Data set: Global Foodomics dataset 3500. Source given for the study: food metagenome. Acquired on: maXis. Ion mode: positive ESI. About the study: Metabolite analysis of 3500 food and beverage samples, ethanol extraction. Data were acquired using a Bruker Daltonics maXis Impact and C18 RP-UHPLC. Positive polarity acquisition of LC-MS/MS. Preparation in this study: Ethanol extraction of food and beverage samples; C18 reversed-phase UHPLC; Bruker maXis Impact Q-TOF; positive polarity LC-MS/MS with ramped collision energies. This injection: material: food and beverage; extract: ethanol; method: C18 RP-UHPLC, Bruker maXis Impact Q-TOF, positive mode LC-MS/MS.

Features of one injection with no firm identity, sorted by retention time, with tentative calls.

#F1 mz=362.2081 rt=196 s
strong (>30%): 163.0389 [C9H7O3+] 234.1127 [C13H16NO3+] 318.1806 [C17H24N3O3+ loss of C2H4O] 362.2072 [precursor]
medium (5-30%): 129.1021 [C6H13N2O+] 156.1508 164.0444 235.1161 319.1830
weak (<5%): 85.0763 203.0541
Result: C19H28N3O4+; most likely C19H27N3O4 as [M+H]+. No structure assigned. A better scan would help confirm this.
Candidates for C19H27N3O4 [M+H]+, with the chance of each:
Phe-Val-Pro, CC(C)C(NC(=O)C(N)Cc1ccccc1)C(=O)N1CCCC1C(=O)O, p=44%
Val-Phe-Pro, CC(C)C(N)C(=O)NC(Cc1ccccc1)C(=O)N1CCCC1C(=O)O, p=3%
other, p=53%

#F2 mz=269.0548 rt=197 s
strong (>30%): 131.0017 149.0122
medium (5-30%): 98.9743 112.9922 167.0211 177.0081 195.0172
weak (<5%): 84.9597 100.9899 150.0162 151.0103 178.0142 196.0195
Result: Reads as metal adduct ion.

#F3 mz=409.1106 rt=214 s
strong (>30%): 409.1100 [precursor]
medium (5-30%): 184.0752 233.0790 [C11H14NaO4+]
weak (<5%): 177.0516 [C8H10NaO3+]
Result: Tentative composition C17H22NaO10+.
Candidates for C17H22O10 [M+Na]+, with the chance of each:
O=C(CCC(O)Cc1cccc(O)c1)OC1OC(C(=O)O)C(O)C(O)C1O, p=11%
other, p=89%

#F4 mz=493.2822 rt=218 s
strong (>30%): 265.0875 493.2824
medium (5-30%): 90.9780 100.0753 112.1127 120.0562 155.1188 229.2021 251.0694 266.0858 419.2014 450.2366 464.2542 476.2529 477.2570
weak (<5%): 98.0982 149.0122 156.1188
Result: Ion formula C28H37N4O4+; adduct and structure open.

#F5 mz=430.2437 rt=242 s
strong (>30%): 216.1230 [C10H18NO4+]
medium (5-30%): 115.0391 [C5H7O3+] 123.1161 [C9H15+] 159.0655 [C7H11O4+] 217.1257 430.2442 [precursor]
weak (<5%): 99.0436 102.0921 [C5H12NO+] 176.0919 [C7H14NO4+] 242.1375
Result: Likely COC(=O)CCC(=O)OCCN1C(C)(C)CC(OC(=O)CCC(=O)OC)CC1(C)C (C21H35NO8, [M+H]+).
Candidates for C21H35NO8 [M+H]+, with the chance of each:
COC(=O)CCC(=O)OCCN1C(C)(C)CC(OC(=O)CCC(=O)OC)CC1(C)C, p=78%
other, p=22%

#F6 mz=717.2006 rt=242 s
strong (>30%): 555.1474 [C26H28NaO12+] 717.2005 [precursor]
medium (5-30%): 556.1519
weak (<5%): 538.1392 557.1447 558.1662 622.0276
Result: Tentatively helonioside A, COc1cc(C=CC(=O)OCC2OC(CO)(OC3OC(CO)C(O)C(O)C3O)C(OC(=O)C=Cc3ccc(O)c(OC)c3)C2O)ccc1O or a related isomer (C32H38O17, [M+Na]+).

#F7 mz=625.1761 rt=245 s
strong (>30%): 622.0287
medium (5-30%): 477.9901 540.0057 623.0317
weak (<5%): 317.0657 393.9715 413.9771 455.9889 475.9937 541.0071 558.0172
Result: Ion formula C28H33O16+; adduct and structure open. Some main peaks are unassigned, so the spectrum may be mixed.

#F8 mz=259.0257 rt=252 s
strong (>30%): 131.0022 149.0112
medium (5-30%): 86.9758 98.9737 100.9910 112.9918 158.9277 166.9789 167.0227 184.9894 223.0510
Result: Reads as metal adduct ion.

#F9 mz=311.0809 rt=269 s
strong (>30%): 108.0445 [C6H6NO+] 156.0112 [C6H6NO2S+] 156.0767 [C6H10N3O2+]
medium (5-30%): 92.0497 [C6H6N+] 154.0611 [C6H8N3O2+] 155.0682 157.0796 173.0585 218.0229 [C6H8N3O4S+ loss of C6H7N] 245.1033 [C12H13N4O2+ loss of H2O2S] 311.0809 [precursor]
weak (<5%): 109.0476 127.0500 [C5H7N2O2+] 141.0536 157.0134 230.0794
Result: Likely Sulfadimethoxine, COc1cc(NS(=O)(=O)c2ccc(N)cc2)nc(OC)n1 (C12H14N4O4S, [M+H]+).
Candidates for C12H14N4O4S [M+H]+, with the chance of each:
Sulfadimethoxine, COc1cc(NS(=O)(=O)c2ccc(N)cc2)nc(OC)n1, p=79%
sulphamoprine, COc1cc(OC)nc(NS(=O)(=O)c2ccc(N)cc2)n1, p=9%
Sulfadoxine, COc1ncnc(NS(=O)(=O)c2ccc(N)cc2)c1OC, p=5%
other, p=7%

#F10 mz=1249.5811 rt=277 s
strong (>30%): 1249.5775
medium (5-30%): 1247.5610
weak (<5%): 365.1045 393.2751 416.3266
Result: Ion formula C57H94NaO28+; adduct and structure open. Another ion of the same compound would help confirm this.

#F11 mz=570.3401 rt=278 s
strong (>30%): 104.1078 [C5H14NO+] 184.0735 [C5H15NO4P+]
medium (5-30%): 86.0969 [C5H12N+] 127.0393 [C6H7O3+] 201.0068 219.0156 253.1941 261.0253 271.2067 [C19H27O+] 279.0390 326.1378 [C12H25NO7P+] 398.1932 [C16H33NO8P+] 412.2109 [C17H35NO8P+] 452.2392 534.3172 552.3253 570.3369 [precursor]
weak (<5%): 432.2040
Result: Tentatively the lipid LPC 18:1;O3 (C26H52NO10P, [M+H]+).

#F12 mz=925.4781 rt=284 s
strong (>30%): 925.4781 [precursor]
weak (<5%): 253.1952 [C19H25+] 415.3207 [C27H43O3+] 723.4290 [C37H64NaO12+] 778.3770 [C38H59NaO15+•] 885.4822 886.4914 907.4689 [C45H72NaO17+ loss of H2O] 908.4697 909.4857 922.0161 923.3896 923.4291
Result: Tentative composition C45H74NaO18+.

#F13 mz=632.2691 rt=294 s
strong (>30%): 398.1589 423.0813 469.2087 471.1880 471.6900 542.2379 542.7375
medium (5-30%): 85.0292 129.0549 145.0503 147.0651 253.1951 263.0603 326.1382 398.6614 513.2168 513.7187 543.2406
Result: Small ions: 129.0549 C6H9O3+.

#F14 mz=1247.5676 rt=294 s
strong (>30%): 1247.5662 [precursor]
medium (5-30%): 431.3156 [C27H43O4+] 1245.0592
weak (<5%): 145.0507 147.0659 [C6H11O4+] 163.0594 [C6H11O5+] 253.1945 [C19H25+] 271.2058 [C19H27O+] 309.1181 [C12H21O9+] 413.3056 [C27H41O3+] 414.3096 432.3180 593.3712 1101.4764 [C50H78NaO25+] 1102.4844 [C50H79NaO25+•] 1244.5564 1245.5598 1246.0587
Result: [M+Na]+ of C57H92O28; probably CC1OC(OC2C(CO)OC(OC3CCC4(C)C(=CCC5C4CCC4(C)C5CC5OC6(CCC(C)(COC7OC(CO)C(O)C(O)C7O)O6)C(C)C54)C3)C(OC3OC(CO)C(O)C(OC4OC(CO)C(O)C(O)C4O)C3O)C2O)C(O)C(O)C1O or a near isomer.
Candidates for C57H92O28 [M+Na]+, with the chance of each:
Avenacoside B, CC1OC(OC2C(OC3CCC4(C)C(=CCC5C4CCC4(C)C5CC5OC6(CCC(C)(COC7OC(CO)C(O)C(O)C7O)O6)C(C)C54)C3)OC(CO)C(OC3OC(CO)C(O)C(OC4OC(CO)C(O)C(O)C4O)C3O)C2O)C(O)C(O)C1O, p=11%
CC1OC(OC2C(CO)OC(OC3CCC4(C)C(=CCC5C4CCC4(C)C5CC5OC6(CCC(C)(COC7OC(CO)C(O)C(O)C7O)O6)C(C)C54)C3)C(OC3OC(CO)C(O)C(OC4OC(CO)C(O)C(O)C4O)C3O)C2O)C(O)C(O)C1O, p=10%
CC1OC(OCC2OC(OC3CCC4(C)C(=CCC5C4CCC4(C)C5CC5OC6(CCC(C)(COC7OC(CO)C(O)C(O)C7O)O6)C(C)C54)C3)C(OC3OC(CO)C(O)C(OC4OC(CO)C(O)C(O)C4O)C3O)C(O)C2O)C(O)C(O)C1O, p=8%
CC1OC(OC2C(CO)OC(OC3C(OC4CCC5(C)C(=CCC6C5CCC5(C)C6CC6OC7(CCC(C)(COC8OC(CO)C(O)C(O)C8O)O7)C(C)C65)C4)OC(CO)C(O)C3O)C(O)C2OC2OC(CO)C(O)C(O)C2O)C(O)C(O)C1O, p=3%
other, p=68%

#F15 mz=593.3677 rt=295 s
strong (>30%): 253.1955 [C19H25+] 271.2060 [C19H27O+] 413.3051 [C27H41O3+]
medium (5-30%): 157.1017 [C12H13+] 254.1989 272.2093 355.2635 [C24H35O2+] 414.3094 431.3157 [C27H43O4+] 432.3188
weak (<5%): 121.1003 145.1008 147.1168 159.1166 171.1175 356.2657 395.2959 411.2935
Result: Tentatively CC1C2C(CC3C4CC=C5CC(O)CCC5(C)C4CCC32C)OC12CCC(C)(COC1OC(CO)C(O)C(O)C1O)O2 or a related isomer (C33H52O9, [M+H]+).
